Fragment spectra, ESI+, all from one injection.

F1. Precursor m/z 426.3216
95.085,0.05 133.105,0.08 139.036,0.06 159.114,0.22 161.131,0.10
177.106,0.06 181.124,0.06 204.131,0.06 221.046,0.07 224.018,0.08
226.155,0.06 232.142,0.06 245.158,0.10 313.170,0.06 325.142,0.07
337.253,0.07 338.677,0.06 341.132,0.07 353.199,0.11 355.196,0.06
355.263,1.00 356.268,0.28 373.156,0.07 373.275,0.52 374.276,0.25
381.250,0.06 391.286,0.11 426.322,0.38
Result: Likely formula C24H40O5 ([M+NH4]+, ion C24H44NO5+). Estimated probability 0.89. It comes off at 340 s.
Annotated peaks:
95.085: C7H11+
181.124: C11H17O2+
337.253: C24H33O+ (loss of H11NO4)
355.263: C24H35O2+ (loss of H9NO3)
373.275: C24H37O3+ (loss of 2 H2O + NH3)
391.286: C24H39O4+ (loss of H2O + NH3)
426.322: precursor
Candidates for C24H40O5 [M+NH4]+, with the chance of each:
Muricholic acid, CC(CCC(=O)O)C1CCC2C3C(O)C(O)C4CC(O)CCC4(C)C3CCC12C 0.30
cholic acid, CC(CCC(=O)O)C1CCC2C3C(O)CC4CC(O)CCC4(C)C3CC(O)C12C 0.17
1beta,3alpha,7alpha-Trihydroxy-5beta-cholan-24-oic Acid, CC(CCC(=O)O)C1CCC2C3C(O)CC4CC(O)CC(O)C4(C)C3CCC12C 0.04
other 0.49

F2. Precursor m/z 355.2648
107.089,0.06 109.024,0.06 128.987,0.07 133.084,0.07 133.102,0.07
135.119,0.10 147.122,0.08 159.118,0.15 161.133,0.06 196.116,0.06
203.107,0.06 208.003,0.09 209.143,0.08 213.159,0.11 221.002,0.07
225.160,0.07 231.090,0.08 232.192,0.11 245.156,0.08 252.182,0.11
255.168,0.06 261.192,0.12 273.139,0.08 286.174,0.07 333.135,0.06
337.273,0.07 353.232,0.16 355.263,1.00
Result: Composition C24H35O2+; not identified further. This scan alone may not settle the call. It comes off at 342 s.

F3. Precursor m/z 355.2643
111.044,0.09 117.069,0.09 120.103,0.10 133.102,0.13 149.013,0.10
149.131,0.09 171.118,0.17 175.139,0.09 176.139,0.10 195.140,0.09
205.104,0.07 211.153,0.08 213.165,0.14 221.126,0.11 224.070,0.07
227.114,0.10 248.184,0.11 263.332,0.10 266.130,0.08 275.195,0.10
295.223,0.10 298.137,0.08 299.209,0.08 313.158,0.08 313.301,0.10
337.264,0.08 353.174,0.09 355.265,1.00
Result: Tentative composition C24H35O2+. It comes off at 343 s.

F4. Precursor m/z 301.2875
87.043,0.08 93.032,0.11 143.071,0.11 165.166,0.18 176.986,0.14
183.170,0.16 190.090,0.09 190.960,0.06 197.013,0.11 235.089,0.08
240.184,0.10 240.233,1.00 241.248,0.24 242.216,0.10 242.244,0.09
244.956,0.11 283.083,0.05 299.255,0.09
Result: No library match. No formula scored well. Neutral losses: C3H9N to 242.216. Fragments with one fitting formula: 165.166 C12H21+, 87.043 C4H7O2+. It comes off at 344 s.

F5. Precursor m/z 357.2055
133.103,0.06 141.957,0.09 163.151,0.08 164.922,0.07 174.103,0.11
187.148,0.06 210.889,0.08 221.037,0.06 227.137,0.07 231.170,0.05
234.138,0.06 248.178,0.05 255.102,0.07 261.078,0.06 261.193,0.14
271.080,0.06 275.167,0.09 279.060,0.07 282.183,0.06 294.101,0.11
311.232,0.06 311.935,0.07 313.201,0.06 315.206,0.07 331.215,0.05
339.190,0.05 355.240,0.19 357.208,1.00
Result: Tentative composition C20H30NaO4+. This ion alone may not settle the call. It comes off at 351 s.

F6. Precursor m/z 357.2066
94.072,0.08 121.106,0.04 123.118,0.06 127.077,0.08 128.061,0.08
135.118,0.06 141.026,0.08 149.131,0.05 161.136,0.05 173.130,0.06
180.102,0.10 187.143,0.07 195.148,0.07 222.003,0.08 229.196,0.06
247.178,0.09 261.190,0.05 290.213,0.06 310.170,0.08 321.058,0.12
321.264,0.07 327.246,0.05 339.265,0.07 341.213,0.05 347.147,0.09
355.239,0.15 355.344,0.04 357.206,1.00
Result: Tentative composition C20H30NaO4+. This ion alone may not settle the call. It comes off at 352 s.

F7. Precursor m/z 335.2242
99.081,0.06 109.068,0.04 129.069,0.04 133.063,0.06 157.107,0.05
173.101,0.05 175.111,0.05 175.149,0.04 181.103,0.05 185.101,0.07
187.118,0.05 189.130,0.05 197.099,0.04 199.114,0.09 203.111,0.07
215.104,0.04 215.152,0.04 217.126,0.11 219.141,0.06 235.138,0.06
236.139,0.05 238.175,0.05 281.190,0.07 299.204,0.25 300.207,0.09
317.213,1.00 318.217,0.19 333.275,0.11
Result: Likely formula C20H30O4 ([M+H]+, ion C20H31O4+). Estimated probability 0.90. It comes off at 355 s.
Annotated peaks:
99.081: C6H11O+
175.111: C12H15O+ (loss of C8H16O3)
175.149: C13H19+ (loss of C7H12O4)
181.103: C14H13+ (loss of C6H18O4)
189.130: C13H17O+ (loss of C7H14O3)
217.126: C14H17O2+ (loss of C6H14O2)
219.141: C14H19O2+ (loss of C6H12O2)
281.190: C20H25O+ (loss of 3 H2O)
299.204: C20H27O2+ (loss of 2 H2O)
317.213: C20H29O3+ (loss of H2O)

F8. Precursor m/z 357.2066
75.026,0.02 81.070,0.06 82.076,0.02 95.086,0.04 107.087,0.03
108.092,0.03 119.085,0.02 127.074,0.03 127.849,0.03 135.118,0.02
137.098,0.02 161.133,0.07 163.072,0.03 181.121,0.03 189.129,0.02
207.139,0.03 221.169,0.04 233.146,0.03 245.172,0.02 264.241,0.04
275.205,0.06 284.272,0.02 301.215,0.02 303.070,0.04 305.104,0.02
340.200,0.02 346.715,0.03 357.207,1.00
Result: Composition C20H30NaO4+; not identified further. This ion alone may not settle the call. It comes off at 355 s.

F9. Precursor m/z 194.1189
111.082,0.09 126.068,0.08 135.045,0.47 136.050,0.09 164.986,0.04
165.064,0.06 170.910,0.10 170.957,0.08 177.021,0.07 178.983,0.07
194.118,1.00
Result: Tentative composition C11H16NO2+. Estimated probability 0.51. It comes off at 355 s.
Annotated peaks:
111.082: C7H11O+ (loss of C4H5NO)
135.045: C8H7O2+ (loss of C3H9N)
194.118: precursor

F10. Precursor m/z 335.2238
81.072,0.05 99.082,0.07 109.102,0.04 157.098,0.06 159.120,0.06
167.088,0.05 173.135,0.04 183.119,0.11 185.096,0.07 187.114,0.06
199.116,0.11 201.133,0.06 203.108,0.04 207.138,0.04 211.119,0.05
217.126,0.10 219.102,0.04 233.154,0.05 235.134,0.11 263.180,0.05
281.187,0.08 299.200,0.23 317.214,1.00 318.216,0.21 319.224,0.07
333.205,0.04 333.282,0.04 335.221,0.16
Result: Likely formula C20H30O4 ([M+H]+, ion C20H31O4+). Estimated probability 0.87. It comes off at 356 s.
Annotated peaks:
99.082: C6H11O+
167.088: C13H11+ (loss of C7H20O4)
173.135: C13H17+ (loss of C7H14O4)
183.119: C14H15+ (loss of C6H16O4)
187.114: C13H15O+ (loss of C7H16O3)
203.108: C13H15O2+ (loss of C7H16O2)
207.138: C13H19O2+ (loss of C7H12O2)
217.126: C14H17O2+ (loss of C6H14O2)
219.102: C13H15O3+ (loss of C7H16O)
233.154: C15H21O2+ (loss of C5H10O2)
235.134: C14H19O3+ (loss of C6H12O)
263.180: C20H23+ (loss of H8O4)
299.200: C20H27O2+ (loss of 2 H2O)
317.214: C20H29O3+ (loss of H2O)
335.221: precursor

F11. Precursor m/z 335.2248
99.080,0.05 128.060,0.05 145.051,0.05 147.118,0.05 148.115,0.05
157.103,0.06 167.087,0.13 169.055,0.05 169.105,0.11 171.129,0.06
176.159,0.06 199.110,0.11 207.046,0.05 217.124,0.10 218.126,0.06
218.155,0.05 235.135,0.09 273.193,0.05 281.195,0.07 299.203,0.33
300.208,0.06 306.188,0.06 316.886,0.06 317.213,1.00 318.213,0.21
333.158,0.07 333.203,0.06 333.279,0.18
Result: Likely formula C20H30O4 ([M+H]+, ion C20H31O4+). Estimated probability 0.78. It comes off at 357 s.
Annotated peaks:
99.080: C6H11O+
145.051: C6H9O4+ (loss of C14H22)
147.118: C11H15+ (loss of C9H16O4)
157.103: C12H13+ (loss of C8H18O4)
167.087: C13H11+ (loss of C7H20O4)
217.124: C14H17O2+ (loss of C6H14O2)
235.135: C14H19O3+ (loss of C6H12O)
299.203: C20H27O2+ (loss of 2 H2O)
317.213: C20H29O3+ (loss of H2O)

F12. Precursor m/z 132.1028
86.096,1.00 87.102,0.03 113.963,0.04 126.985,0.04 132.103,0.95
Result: Tentatively Leucine, CC(C)CC(N)C(=O)O or a related isomer (C6H13NO2, [M+H]+). Estimated probability 0.61. It comes off at 362 s.
Annotated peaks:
86.096: C5H12N+ (loss of CH2O2)
132.103: precursor
Candidates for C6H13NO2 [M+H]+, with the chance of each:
Leucine, CC(C)CC(N)C(=O)O 0.61
Isoleucine, CCC(C)C(N)C(=O)O 0.07
other 0.32

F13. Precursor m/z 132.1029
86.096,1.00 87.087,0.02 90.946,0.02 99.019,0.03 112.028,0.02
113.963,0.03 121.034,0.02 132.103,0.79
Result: Tentatively Leucine, CC(C)CC(N)C(=O)O or a related isomer (C6H13NO2, [M+H]+). This scan alone may not settle the call. Estimated probability 0.60. It comes off at 364 s.
Annotated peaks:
86.096: C5H12N+ (loss of CH2O2)
132.103: precursor
Candidates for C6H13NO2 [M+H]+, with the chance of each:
Leucine, CC(C)CC(N)C(=O)O 0.60
Isoleucine, CCC(C)C(N)C(=O)O 0.05
other 0.35

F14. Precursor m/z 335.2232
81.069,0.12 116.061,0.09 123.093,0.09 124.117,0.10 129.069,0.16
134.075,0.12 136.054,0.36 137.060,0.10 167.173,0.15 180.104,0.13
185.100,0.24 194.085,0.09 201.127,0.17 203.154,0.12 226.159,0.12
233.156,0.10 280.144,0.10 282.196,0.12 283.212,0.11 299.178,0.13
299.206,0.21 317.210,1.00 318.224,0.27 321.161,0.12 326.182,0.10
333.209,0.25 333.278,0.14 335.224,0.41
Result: Tentative composition C20H31O4+. Estimated probability 0.80. It comes off at 371 s.
Annotated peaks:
81.069: C6H9+
129.069: C10H9+
201.127: C14H17O+ (loss of C6H14O3)
233.156: C15H21O2+ (loss of C5H10O2)
317.210: C20H29O3+ (loss of H2O)
335.224: precursor

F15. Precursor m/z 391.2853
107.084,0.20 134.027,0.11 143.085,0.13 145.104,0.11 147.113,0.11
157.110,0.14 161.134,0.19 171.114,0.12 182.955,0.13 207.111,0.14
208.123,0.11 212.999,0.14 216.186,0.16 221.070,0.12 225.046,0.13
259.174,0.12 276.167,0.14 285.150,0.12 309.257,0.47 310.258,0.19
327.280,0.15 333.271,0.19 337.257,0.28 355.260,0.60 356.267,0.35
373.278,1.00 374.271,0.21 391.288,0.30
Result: Composition C24H39O4+; not identified further. It comes off at 376 s.

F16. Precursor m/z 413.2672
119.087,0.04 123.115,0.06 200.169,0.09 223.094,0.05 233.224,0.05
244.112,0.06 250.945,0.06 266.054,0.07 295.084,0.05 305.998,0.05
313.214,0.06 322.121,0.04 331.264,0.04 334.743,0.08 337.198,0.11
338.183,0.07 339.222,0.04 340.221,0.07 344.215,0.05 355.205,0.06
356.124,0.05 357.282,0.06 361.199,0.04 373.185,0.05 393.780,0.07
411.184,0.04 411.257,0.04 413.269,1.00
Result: Tentative composition C24H38NaO4+. This scan alone may not settle the call. It comes off at 378 s.

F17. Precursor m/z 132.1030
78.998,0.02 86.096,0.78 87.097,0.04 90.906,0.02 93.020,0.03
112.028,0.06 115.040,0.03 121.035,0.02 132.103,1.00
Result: Likely formula C6H13NO2 ([M+H]+, ion C6H14NO2+). This scan alone may not settle the call. Estimated probability 0.92. It comes off at 379 s.
Annotated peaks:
86.096: C5H12N+ (loss of CH2O2)
132.103: precursor
Candidates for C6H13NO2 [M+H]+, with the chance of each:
Leucine, CC(C)CC(N)C(=O)O 0.41
Isoleucine, CCC(C)C(N)C(=O)O 0.08
other 0.51

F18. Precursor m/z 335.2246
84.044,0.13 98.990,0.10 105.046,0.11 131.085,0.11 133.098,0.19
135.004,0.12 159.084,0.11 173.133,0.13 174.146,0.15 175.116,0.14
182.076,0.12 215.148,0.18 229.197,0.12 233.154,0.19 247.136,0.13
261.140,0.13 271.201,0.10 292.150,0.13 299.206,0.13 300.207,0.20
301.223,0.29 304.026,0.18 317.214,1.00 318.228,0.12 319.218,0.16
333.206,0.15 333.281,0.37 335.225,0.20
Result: Tentative composition C20H31O4+. Some main peaks are unassigned, so the spectrum may be mixed. It comes off at 384 s.

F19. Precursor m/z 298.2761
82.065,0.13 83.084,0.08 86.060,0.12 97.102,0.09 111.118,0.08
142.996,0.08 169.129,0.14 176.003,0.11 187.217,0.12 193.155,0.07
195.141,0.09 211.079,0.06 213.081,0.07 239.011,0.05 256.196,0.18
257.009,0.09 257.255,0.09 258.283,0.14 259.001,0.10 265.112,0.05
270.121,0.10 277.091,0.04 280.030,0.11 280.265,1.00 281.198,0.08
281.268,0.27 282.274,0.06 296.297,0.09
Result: Likely formula C18H35NO2 ([M+H]+, ion C18H36NO2+). Estimated probability 0.90. It comes off at 385 s.
Annotated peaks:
82.065: C5H8N+
86.060: C4H8NO+
97.102: C7H13+
111.118: C8H15+ (loss of C10H21NO2)
280.265: C18H34NO+ (loss of H2O)

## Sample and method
Sample origin: Mus musculus
MS platform: maXis
Sample: extract: ethanol-water (9:1); method: reverse phase C18, ESI positive, maXis Impact HD; material: feces; time: 11 months; genotype: Cd8a knockout; health: CD8KO; treatment: normal chow diet; antibiotics: none; strain: C57Bl/6
Title: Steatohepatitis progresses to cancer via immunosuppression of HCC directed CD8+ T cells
